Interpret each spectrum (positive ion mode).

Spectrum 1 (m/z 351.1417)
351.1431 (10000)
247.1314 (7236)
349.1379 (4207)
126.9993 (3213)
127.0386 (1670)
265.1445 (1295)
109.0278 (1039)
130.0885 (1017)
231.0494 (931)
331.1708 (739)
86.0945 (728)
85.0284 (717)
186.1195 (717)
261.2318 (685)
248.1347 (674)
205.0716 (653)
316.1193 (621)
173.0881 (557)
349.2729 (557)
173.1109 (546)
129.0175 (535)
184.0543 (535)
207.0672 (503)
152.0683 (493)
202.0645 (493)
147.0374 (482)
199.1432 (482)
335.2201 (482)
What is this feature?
Fragments with one fitting formula: 85.0284 C4H5O2+. Eluted at 2.5 min.

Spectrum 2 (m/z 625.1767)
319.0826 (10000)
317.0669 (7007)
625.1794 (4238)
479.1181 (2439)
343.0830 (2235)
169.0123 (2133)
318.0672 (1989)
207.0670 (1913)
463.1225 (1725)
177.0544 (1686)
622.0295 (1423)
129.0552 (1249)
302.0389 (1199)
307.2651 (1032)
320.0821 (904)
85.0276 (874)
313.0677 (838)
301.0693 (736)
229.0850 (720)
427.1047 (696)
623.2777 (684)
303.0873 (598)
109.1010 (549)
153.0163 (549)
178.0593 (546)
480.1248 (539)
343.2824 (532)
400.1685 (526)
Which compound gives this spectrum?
The ion is C28H33O16+. Eluted at 2.4 min.

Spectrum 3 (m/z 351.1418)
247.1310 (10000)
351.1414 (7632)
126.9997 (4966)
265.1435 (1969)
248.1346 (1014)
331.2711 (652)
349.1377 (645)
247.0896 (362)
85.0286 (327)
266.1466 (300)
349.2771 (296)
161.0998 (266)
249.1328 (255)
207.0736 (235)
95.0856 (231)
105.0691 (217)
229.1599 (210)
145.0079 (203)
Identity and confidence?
Likely formula C16H24O7 ([M+Na]+, ion C16H24NaO7+). Confidence 0.85. Eluted at 2.6 min.
Peak assignments: 351.1414 = precursor; 265.1435 = C15H21O4+ (loss of CH3NaO3); 247.1310 = C13H20NaO3+; 126.9997 = C3H4NaO4+

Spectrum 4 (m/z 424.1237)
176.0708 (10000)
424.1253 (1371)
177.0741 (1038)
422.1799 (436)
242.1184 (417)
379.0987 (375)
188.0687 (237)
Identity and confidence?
Likely formula C19H21NO10 ([M+H]+, ion C19H22NO10+). Confidence 0.81. Eluted at 2.4 min.
Peak assignments: 424.1253 = precursor; 242.1184 = C15H16NO2+; 176.0708 = C10H10NO2+
Candidates for C19H21NO10 [M+H]+, with the chance of each: Cn1c(=O)cc(OC2OC(COC(=O)CC(=O)O)C(O)C(O)C2O)c2ccccc21 (in silico) 14%; other 86%

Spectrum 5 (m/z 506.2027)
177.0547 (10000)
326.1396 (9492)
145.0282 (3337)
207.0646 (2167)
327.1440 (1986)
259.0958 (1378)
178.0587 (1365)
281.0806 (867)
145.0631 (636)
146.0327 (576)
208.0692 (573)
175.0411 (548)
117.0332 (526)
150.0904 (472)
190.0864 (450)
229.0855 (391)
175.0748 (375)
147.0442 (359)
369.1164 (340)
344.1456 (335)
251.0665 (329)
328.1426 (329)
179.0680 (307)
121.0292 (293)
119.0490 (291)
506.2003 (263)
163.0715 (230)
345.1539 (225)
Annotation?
Best ion formula, uncertain: C25H32NO10+. Confidence 0.82. Eluted at 2.4 min.
Peak assignments: 506.2003 = precursor; 326.1396 = C19H20NO4+; 281.0806 = C17H13O4+; 259.0958 = C15H15O4+; 207.0646 = C11H11O4+; 190.0864 = C11H12NO2+; 177.0547 = C10H9O3+; 150.0904 = C9H12NO+; 145.0282 = C9H5O2+; 117.0332 = C8H5O+

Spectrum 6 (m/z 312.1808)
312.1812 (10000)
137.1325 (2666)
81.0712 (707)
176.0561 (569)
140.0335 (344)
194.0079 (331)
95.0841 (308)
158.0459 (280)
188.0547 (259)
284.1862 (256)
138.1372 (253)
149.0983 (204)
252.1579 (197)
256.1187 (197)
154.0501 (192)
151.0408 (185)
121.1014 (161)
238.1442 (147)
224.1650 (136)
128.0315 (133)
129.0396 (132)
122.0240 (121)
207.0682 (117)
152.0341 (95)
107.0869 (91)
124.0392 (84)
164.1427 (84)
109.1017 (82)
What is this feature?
Likely formula C16H25NO5 ([M+H]+, ion C16H26NO5+). Confidence 0.79. Eluted at 2.6 min.
Peak assignments: 312.1812 = precursor; 284.1862 = C15H26NO4+ (loss of CO); 256.1187 = C12H18NO5+ (loss of C4H8); 238.1442 = C13H20NO3+ (loss of C3H6O2); 224.1650 = C13H22NO2+ (loss of C3H4O3); 188.0547 = C7H10NO5+; 176.0561 = C6H10NO5+; 154.0501 = C7H8NO3+; 140.0335 = C6H6NO3+; 137.1325 = C10H17+; 122.0240 = C6H4NO2+; 121.1014 = C9H13+

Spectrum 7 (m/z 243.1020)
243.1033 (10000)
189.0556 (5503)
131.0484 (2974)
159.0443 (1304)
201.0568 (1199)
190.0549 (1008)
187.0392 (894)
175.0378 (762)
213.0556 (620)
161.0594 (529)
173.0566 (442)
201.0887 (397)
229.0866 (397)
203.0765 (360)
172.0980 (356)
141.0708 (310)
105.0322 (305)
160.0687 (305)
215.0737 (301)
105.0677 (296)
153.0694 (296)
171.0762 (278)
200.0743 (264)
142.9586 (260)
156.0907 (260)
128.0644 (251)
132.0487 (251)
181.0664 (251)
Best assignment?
Losses from the precursor: C4H8 to 187.0392. Eluted at 2.4 min.

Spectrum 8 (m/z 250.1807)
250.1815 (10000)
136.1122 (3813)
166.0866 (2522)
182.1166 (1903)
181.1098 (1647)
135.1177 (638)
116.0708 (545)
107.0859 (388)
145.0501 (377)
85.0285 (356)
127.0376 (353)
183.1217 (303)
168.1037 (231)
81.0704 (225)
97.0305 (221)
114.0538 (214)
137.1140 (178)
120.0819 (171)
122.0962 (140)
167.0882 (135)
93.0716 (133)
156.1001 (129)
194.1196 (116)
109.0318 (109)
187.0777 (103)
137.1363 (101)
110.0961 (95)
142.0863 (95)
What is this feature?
Tentative formulas, best first: C15H24NO2+, score 0.77. Top candidate: [M+H]+ of C15H23NO2. If C15H24NO2+: peaks explained: 182.1166 C10H16NO2+, 166.0866 C9H12NO2+, 136.1122 C9H14N+, 135.1177 C10H15+, 116.0708 C5H10NO2+, 107.0859 C8H11+, 85.0285 C4H5O2+, 81.0704 C6H9+. Eluted at 2.4 min.

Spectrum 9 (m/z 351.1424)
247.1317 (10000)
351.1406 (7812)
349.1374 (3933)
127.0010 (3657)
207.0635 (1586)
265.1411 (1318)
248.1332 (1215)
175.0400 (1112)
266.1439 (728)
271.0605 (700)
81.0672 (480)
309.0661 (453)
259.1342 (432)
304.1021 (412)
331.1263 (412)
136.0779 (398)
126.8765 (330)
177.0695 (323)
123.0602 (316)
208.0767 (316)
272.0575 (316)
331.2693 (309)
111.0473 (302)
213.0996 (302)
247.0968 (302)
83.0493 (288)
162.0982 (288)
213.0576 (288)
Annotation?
Best ion formula, uncertain: C16H24NaO7+. This scan alone may not settle the call. Confidence 0.81. Eluted at 2.7 min.
Peak assignments: 351.1406 = precursor; 265.1411 = C13H22NaO4+ (loss of C3H2O3); 247.1317 = C15H19O3+; 207.0635 = C9H12NaO4+; 127.0010 = C3H4NaO4+

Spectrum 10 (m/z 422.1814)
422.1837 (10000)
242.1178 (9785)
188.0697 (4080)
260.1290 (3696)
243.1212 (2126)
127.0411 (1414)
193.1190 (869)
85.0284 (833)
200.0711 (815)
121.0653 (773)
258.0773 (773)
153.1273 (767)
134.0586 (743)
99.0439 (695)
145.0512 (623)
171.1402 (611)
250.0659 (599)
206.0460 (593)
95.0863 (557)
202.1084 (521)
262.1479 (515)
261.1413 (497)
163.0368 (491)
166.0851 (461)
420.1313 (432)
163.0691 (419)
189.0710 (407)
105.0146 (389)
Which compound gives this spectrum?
Losses from the precursor: C6H10O5 to 260.1290, C6H12O6 to 242.1178. Fragments with one fitting formula: 153.1273 C10H17O+, 121.0653 C8H9O+, 99.0439 C5H7O2+, 85.0284 C4H5O2+. Eluted at 2.5 min.

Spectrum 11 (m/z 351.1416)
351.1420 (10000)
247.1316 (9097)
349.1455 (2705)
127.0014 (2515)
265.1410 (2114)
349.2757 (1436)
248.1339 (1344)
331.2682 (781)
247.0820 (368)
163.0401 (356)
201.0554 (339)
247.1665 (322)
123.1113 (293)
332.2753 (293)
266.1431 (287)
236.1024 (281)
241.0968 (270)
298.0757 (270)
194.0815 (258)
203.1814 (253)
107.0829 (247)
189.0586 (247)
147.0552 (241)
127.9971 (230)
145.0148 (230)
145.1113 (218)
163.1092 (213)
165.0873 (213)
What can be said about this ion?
Best ion formula, uncertain: C16H24NaO7+. This scan alone may not settle the call. Confidence 0.81. Eluted at 2.6 min.
Peak assignments: 351.1420 = precursor; 265.1410 = C13H22NaO4+ (loss of C3H2O3); 247.1316 = C15H19O3+; 247.0820 = C10H15O7+

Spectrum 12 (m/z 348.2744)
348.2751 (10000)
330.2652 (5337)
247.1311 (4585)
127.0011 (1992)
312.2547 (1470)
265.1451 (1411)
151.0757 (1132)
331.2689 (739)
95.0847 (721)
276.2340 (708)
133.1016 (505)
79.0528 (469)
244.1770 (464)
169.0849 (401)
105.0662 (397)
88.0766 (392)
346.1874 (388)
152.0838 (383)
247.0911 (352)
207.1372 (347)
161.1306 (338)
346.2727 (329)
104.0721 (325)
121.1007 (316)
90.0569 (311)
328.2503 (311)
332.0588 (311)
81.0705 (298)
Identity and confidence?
The ion is C18H38NO5+. This scan alone may not settle the call. Eluted at 2.6 min.

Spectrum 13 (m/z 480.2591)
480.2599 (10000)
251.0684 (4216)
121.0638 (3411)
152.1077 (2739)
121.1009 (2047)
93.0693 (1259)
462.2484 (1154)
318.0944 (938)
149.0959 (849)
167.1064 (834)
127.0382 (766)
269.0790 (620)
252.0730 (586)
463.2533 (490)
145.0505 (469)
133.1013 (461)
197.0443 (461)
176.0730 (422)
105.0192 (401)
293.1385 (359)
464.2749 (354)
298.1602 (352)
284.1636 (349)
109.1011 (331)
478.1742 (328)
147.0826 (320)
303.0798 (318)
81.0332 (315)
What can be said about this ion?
Losses from the precursor: H2O to 462.2484. Fragments with one fitting formula: 149.0959 C10H13O+, 133.1013 C10H13+, 121.1009 C9H13+, 109.1011 C8H13+, 93.0693 C7H9+. Eluted at 2.5 min.

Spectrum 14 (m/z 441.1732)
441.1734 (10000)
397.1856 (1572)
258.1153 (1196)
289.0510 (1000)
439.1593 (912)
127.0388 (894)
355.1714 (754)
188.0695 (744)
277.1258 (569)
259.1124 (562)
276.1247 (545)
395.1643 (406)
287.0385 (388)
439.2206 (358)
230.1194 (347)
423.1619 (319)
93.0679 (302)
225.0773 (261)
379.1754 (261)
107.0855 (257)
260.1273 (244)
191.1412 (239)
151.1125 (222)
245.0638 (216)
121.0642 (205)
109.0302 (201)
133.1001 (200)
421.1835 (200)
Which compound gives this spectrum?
The ion is C19H30NaO10+. This scan alone may not settle the call. Eluted at 2.6 min.

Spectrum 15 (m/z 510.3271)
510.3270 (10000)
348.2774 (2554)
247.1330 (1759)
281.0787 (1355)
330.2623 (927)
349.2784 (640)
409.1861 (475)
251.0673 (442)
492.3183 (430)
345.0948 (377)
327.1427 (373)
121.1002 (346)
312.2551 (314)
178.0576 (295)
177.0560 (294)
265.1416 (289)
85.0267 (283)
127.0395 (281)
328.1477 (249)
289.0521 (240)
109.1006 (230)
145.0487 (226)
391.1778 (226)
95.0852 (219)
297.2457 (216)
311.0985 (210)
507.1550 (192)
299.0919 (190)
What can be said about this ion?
Likely formula C24H47NO10 ([M+H]+, ion C24H48NO10+). Eluted at 2.3 min.

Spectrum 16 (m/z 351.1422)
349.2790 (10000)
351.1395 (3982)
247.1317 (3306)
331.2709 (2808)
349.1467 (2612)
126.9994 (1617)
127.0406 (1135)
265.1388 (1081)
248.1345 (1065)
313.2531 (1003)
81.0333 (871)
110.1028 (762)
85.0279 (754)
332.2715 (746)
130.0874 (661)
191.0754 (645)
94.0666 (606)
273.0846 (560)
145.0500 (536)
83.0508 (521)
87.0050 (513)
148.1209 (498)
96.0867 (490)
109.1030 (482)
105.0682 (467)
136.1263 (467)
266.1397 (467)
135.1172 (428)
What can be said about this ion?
Best ion formula, uncertain: C16H24NaO7+. This scan alone may not settle the call. Much of the strong signal is not assigned to this ion. Eluted at 2.5 min.

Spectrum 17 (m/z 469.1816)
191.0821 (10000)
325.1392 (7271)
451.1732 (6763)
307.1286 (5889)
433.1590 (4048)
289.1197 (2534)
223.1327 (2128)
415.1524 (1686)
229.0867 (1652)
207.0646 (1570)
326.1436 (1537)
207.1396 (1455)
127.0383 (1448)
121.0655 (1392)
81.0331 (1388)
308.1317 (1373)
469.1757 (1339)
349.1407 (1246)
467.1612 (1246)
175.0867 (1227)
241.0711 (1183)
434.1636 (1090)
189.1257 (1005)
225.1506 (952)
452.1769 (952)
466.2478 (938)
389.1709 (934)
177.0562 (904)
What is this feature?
Losses from the precursor: 2 H2O to 433.1590, C6H10O5 to 307.1286. Eluted at 2.4 min.

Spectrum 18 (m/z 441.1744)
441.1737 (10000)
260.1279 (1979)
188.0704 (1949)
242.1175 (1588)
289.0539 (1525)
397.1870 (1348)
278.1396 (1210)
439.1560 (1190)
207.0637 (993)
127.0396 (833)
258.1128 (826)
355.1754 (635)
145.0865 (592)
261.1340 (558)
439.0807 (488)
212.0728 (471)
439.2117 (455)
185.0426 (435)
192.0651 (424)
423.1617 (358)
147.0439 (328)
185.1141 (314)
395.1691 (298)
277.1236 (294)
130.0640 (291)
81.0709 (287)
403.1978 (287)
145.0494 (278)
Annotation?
The ion is C19H30NaO10+. This scan alone may not settle the call. Eluted at 2.5 min.

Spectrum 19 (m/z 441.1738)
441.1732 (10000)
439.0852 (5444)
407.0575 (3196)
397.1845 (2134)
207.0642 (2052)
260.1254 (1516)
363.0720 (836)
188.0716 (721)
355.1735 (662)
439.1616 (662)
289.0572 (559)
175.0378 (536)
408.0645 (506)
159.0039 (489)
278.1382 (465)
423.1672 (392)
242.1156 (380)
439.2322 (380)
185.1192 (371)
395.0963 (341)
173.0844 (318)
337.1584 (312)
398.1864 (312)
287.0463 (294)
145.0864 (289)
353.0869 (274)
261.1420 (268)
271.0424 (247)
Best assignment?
Likely formula C19H30O10 ([M+Na]+, ion C19H30NaO10+). Eluted at 2.5 min.

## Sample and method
Organism: Citrus sinensis
MS platform: maXis 4G
Preparation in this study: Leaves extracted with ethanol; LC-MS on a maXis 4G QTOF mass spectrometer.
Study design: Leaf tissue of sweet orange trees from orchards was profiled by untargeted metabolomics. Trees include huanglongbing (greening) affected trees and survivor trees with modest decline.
Extract: ethanol
Method: maXis 4G LC-MS
Material: leaf
Project: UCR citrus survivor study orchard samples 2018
Tags: citrus, greening, HLB, leaf, orchard, florida
